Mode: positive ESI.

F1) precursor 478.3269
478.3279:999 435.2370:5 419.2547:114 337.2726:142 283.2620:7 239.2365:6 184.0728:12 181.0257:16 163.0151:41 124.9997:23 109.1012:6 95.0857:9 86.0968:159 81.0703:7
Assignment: The ion is C24H49NO6P+. The spectrum may be mixed. Eluted at 124 s. CE 25.
Fragment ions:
m/z 81.0703 C6H9+
m/z 86.0968 C5H12N+
m/z 95.0857 C7H11+
m/z 124.9997 C2H6O4P+
m/z 163.0151 C5H8O4P+
m/z 181.0257 C5H10O5P+
m/z 184.0728 C5H15NO4P+
m/z 419.2547 C21H40O6P+ (loss of C3H9N)
m/z 478.3279 C24H49NO6P+ (precursor)

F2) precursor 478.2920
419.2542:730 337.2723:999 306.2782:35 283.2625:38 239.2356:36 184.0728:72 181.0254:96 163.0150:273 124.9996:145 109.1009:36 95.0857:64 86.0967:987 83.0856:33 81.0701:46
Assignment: The ion is C23H45NO7P+. Eluted at 122 s. CE 25.

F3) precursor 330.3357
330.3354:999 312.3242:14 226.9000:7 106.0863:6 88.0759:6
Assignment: The ion is C20H44NO2+. Eluted at 119 s. CE 25.

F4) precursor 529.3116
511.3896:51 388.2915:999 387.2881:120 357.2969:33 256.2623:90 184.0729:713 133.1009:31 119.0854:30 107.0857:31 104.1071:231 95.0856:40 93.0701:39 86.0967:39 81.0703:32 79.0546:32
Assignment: Tentative composition C27H47NO7P+. What was isolated is the M+1 isotope of that ion. Eluted at 117 s. CE 25.

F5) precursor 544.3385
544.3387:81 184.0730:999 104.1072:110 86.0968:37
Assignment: Probably LPC 20:4, C28H50NO7P, as [M+H]+. Eluted at 113 s. CE 25.
Fragment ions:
m/z 104.1072 C5H14NO+
m/z 184.0730 C5H15NO4P+
m/z 544.3387 C28H51NO7P+ (precursor)

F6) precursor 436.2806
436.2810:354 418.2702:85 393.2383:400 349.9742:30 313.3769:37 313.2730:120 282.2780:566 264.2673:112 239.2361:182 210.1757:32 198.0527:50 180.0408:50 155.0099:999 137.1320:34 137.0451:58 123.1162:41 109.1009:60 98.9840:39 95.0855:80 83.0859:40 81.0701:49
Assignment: The ion is C21H43NO6P+. Eluted at 121 s. CE 25.

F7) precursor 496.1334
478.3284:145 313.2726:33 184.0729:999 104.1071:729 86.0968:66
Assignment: Fragments with one fitting formula: 104.1071 C5H14NO+, 86.0968 C5H12N+. Commonly read as 104.1071 (choline), though other structures fit. Tentative formulas, best first: C22H27NO10P+ (score 0.11, explains 78%). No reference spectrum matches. The spectrum may be mixed. Eluted at 123 s. CE 25.

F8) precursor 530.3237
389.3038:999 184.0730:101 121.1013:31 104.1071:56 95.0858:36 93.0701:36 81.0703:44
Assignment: The ion is C27H49NO7P+. Eluted at 119 s. CE 25.

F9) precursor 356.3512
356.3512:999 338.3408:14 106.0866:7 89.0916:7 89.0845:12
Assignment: Tentative composition C22H46NO2+. Possibly formed in the source. Eluted at 118 s. CE 25.
Fragment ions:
m/z 106.0866 C4H12NO2+
m/z 338.3408 C22H44NO+ (loss of H2O)
m/z 356.3512 C22H46NO2+ (precursor)

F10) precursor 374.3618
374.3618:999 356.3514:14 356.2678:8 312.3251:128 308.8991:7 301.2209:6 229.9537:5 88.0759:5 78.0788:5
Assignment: Tentative composition C22H48NO3+. Eluted at 124 s. CE 25.

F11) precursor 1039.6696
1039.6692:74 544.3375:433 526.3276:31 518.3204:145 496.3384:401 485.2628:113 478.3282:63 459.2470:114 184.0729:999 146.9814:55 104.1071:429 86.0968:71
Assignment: Probably LPC 18:2, C26H50NO7P, as [2M+H]+. This ion alone may not settle the call. Eluted at 117 s. CE 25.
Fragment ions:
m/z 86.0968 C5H12N+
m/z 104.1071 C5H14NO+
m/z 184.0729 C5H15NO4P+
m/z 478.3282 C24H49NO6P+
m/z 1039.6692 C52H101N2O14P2+ (precursor)

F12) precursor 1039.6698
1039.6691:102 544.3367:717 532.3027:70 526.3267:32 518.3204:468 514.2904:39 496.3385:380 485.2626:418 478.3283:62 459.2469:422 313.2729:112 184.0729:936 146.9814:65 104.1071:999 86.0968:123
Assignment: Probably LPC 18:2, C26H50NO7P, as [2M+H]+. This ion alone may not settle the call. Eluted at 124 s. CE 25.
Fragment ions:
m/z 86.0968 C5H12N+
m/z 104.1071 C5H14NO+
m/z 184.0729 C5H15NO4P+
m/z 313.2729 C19H37O3+
m/z 478.3283 C24H49NO6P+
m/z 1039.6691 C52H101N2O14P2+ (precursor)

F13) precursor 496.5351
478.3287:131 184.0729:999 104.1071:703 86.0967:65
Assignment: Fragments with one fitting formula: 104.1071 C5H14NO+, 86.0967 C5H12N+. Commonly read as 104.1071 (choline), though other structures fit. No formula scored well. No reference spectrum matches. The spectrum may be mixed. Eluted at 116 s. CE 25.

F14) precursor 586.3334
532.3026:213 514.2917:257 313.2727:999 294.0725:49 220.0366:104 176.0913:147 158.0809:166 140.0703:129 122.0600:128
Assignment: Likely formula C26H52NO11P ([M+H]+, ion C26H53NO11P+). Eluted at 116 s. CE 25.
Fragment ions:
m/z 122.0600 C7H8NO+
m/z 140.0703 C7H10NO2+
m/z 158.0809 C7H12NO3+
m/z 176.0913 C7H14NO4+
m/z 220.0366 C7H11NO5P+
m/z 532.3026 C26H47NO8P+ (loss of 3 H2O)

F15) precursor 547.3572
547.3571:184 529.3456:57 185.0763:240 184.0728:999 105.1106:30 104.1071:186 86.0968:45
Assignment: Tentatively the lipid LPC 20:3 (C28H52NO7P, [M+H]+). What was isolated is the M+1 isotope of that ion. Eluted at 121 s. CE 25.

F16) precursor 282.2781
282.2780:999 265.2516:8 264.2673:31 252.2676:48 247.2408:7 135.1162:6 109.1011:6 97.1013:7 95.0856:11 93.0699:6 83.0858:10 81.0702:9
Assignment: The ion is C18H36NO+. A better scan would help confirm this. Eluted at 121 s. CE 25.

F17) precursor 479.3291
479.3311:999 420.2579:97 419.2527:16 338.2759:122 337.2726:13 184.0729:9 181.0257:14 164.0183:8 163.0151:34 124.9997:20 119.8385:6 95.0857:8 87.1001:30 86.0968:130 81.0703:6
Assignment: Tentative composition C24H49NO6P+. What was isolated is the M+1 isotope of that ion. Eluted at 125 s. CE 25.

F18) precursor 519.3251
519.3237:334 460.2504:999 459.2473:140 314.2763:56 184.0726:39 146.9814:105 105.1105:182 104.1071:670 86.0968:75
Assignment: Fragments with one fitting formula: 104.1071 C5H14NO+, 86.0968 C5H12N+. Commonly read as 104.1071 (choline), though other structures fit. No formula scored well. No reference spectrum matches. Eluted at 125 s. CE 25.

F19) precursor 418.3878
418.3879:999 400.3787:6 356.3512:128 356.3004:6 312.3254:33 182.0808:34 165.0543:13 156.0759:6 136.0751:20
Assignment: Likely formula C24H51NO4 ([M+H]+, ion C24H52NO4+). Eluted at 115 s. CE 25.

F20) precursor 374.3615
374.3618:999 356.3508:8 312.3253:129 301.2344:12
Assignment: Tentative composition C22H48NO3+. Eluted at 117 s. CE 25.
Fragment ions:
m/z 312.3253 C20H42NO+ (loss of C2H6O2)
m/z 374.3618 C22H48NO3+ (precursor)

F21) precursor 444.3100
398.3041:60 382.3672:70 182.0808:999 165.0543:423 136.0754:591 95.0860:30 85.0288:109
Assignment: Tentatively the lipid FA 18:2 amide of tyrosine (C27H41NO4, [M+H]+). Eluted at 125 s. CE 25.
Fragment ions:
m/z 85.0288 C4H5O2+
m/z 136.0754 C8H10NO+
m/z 165.0543 C9H9O3+
m/z 182.0808 C9H12NO3+

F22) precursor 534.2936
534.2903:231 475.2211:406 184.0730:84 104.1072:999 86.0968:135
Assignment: Probably LPC 16:0, C24H50NO7P, as [M+K]+. Eluted at 119 s. CE 25.
Fragment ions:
m/z 86.0968 C5H12N+
m/z 104.1072 C5H14NO+
m/z 475.2211 C21H41KO7P+ (loss of C3H9N)
m/z 534.2903 C24H50KNO7P+ (precursor)

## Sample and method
Organism or sample type: Mus musculus
MS platform: Thermo Q Exactive Plus Orbitrap
This injection: treatment: 24 h fasting, no NAC; genotype: wild type; material: liver; method: positive mode, reversed phase C18; chromatography: Reversed phase; ACQUITY UPLC CSH C18 (100 x 2.1mm,1.7um)
Data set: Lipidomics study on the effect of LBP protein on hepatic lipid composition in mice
